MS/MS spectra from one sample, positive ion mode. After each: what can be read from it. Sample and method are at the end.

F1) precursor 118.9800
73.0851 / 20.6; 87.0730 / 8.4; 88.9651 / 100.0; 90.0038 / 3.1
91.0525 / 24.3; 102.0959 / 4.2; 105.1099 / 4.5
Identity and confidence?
Reads as inorganic or metal-containing ion. A better scan would help confirm this. Estimated probability 0.78. tR 10.4 min.

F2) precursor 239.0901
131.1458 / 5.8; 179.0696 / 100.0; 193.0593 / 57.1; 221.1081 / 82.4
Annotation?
Tentative composition C12H15O5+. A better scan would help confirm this. Some main peaks are unassigned, so the spectrum may be mixed. tR 10.4 min.

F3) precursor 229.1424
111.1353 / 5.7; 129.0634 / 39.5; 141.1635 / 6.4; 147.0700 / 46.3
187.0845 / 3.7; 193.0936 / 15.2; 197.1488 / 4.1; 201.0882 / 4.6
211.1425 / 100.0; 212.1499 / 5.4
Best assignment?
Tentative composition C12H21O4+. A better scan would help confirm this. Some main peaks are unassigned, so the spectrum may be mixed. tR 10.4 min.

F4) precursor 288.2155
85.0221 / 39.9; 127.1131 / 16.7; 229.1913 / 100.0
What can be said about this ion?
Tentative composition C15H30NO4+. A better scan would help confirm this. Some main peaks are unassigned, so the spectrum may be mixed. tR 10.4 min.

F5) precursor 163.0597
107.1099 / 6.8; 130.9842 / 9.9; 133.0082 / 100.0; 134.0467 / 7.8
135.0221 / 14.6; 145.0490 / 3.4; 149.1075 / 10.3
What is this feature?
Tentative composition C6H11O5+. A better scan would help confirm this. Some main peaks are unassigned, so the spectrum may be mixed. tR 10.5 min.

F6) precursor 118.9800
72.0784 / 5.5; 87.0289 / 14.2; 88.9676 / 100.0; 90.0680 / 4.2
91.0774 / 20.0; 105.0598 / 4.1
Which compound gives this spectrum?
Reads as inorganic or metal-containing ion. A better scan would help confirm this. Estimated probability 0.78. tR 10.8 min.

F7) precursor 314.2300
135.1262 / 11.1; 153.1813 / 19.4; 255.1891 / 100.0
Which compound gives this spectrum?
Tentative composition C17H32NO4+. A better scan would help confirm this. Some main peaks are unassigned, so the spectrum may be mixed. tR 10.8 min.

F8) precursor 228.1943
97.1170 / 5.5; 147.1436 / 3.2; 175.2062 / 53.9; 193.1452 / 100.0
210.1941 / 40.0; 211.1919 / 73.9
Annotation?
The ion is C13H26NO2+. A better scan would help confirm this. tR 11.1 min.

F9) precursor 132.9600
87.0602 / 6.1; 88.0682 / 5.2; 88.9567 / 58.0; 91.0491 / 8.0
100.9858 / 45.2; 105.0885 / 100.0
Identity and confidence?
Reads as inorganic or metal-containing ion. A better scan would help confirm this. Estimated probability 0.78. tR 11.1 min.

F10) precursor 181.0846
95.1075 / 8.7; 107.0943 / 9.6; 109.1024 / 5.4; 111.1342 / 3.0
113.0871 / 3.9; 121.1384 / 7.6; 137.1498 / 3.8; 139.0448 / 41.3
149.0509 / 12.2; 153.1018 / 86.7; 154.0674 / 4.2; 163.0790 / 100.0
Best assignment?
Tentative composition C10H13O3+. A better scan would help confirm this. Some main peaks are unassigned, so the spectrum may be mixed. tR 11.1 min.

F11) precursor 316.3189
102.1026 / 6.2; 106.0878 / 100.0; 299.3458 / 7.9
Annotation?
Tentative composition C19H42NO2+. A better scan would help confirm this. Estimated probability 0.73. tR 11.2 min.

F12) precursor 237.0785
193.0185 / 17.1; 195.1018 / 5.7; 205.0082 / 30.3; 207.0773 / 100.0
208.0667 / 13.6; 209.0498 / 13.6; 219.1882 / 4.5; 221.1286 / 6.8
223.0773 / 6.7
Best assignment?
Reads as siloxane background ion. A better scan would help confirm this. Estimated probability 0.93. tR 11.4 min.

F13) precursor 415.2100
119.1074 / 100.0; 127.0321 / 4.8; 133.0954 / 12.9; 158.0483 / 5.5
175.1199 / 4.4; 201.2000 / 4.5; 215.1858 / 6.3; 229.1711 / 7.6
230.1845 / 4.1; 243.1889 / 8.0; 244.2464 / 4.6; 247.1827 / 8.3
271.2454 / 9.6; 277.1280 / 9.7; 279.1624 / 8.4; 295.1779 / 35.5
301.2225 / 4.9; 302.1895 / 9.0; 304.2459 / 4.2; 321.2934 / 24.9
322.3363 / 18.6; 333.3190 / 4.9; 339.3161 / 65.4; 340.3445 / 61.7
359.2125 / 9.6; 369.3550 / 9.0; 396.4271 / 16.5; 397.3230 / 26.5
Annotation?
Tentative composition C24H31O6+. A better scan would help confirm this. Some main peaks are unassigned, so the spectrum may be mixed. tR 11.7 min.

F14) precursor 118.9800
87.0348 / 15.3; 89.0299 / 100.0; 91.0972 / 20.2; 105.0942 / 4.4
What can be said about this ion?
Reads as inorganic or metal-containing ion. A better scan would help confirm this. Estimated probability 0.78. tR 11.7 min.

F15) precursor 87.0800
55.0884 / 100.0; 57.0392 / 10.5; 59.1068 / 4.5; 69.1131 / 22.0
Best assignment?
Tentative composition C5H11O+. Some main peaks are unassigned, so the spectrum may be mixed. tR 11.8 min.

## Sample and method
Species: Homo sapiens
Mass spectrometer: LTQ Orbitrap Velos (Thermo Scientific)
Run details: material: maternal plasma
Dataset: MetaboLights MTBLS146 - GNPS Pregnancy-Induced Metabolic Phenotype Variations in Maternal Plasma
